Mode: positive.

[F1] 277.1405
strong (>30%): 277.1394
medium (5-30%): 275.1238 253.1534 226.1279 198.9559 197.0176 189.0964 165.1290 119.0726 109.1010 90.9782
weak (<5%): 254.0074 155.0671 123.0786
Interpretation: Ion formula probably C14H22NaO4+. This ion alone may not settle the call. It comes off at 261 s.

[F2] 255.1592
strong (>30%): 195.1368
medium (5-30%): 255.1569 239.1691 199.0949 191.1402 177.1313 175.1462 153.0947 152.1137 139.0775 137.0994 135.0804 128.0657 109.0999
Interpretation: Neutral losses: C2H4O2 to 195.1368. Fragment formulas: 195.1368 C12H19O2+, 135.0804 C9H11O+. Ion formula probably C14H23O4+. It comes off at 260 s.

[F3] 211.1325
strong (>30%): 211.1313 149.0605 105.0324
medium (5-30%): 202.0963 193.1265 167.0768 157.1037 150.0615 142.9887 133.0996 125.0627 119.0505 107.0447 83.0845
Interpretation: Composition C12H19O3+; not identified further. This scan alone may not settle the call. It comes off at 259 s.

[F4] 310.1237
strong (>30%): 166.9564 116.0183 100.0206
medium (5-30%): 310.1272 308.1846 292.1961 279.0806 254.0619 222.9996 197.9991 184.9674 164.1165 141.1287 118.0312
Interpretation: Neutral losses: CH5N to 279.0806, C4H8 to 254.0619. Likely formula C12H24NO4PS ([M+H]+, ion C12H25NO4PS+). This scan alone may not settle the call. It comes off at 261 s.

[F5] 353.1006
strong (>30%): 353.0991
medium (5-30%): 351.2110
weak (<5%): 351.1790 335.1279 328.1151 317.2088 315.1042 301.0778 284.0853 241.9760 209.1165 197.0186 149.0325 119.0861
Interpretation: Ion formula probably C18H18NaO6+. This scan alone may not settle the call. It comes off at 266 s.

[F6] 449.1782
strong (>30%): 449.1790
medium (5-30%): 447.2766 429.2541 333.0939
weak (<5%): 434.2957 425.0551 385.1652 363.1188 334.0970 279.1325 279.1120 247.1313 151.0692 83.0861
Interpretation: Ion formula probably C21H30NaO9+. This scan alone may not settle the call. It comes off at 262 s.

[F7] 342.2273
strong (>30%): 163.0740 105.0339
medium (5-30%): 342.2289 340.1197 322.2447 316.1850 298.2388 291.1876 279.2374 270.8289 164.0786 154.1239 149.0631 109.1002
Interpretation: Ion formula probably C18H32NO5+. It comes off at 265 s.

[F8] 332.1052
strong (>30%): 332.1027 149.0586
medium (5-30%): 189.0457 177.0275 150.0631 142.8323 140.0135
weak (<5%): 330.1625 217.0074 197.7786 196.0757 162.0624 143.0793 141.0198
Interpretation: Likely formula C18H18ClNO3 ([M+H]+, ion C18H19ClNO3+). This scan alone may not settle the call. It comes off at 260 s.

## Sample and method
Organism: Homo sapiens
Mass spectrometer: maXis
Run details: material: feces
Project: Danone fermentation study
Tags: fecal, fermentation, fermented foods
Repository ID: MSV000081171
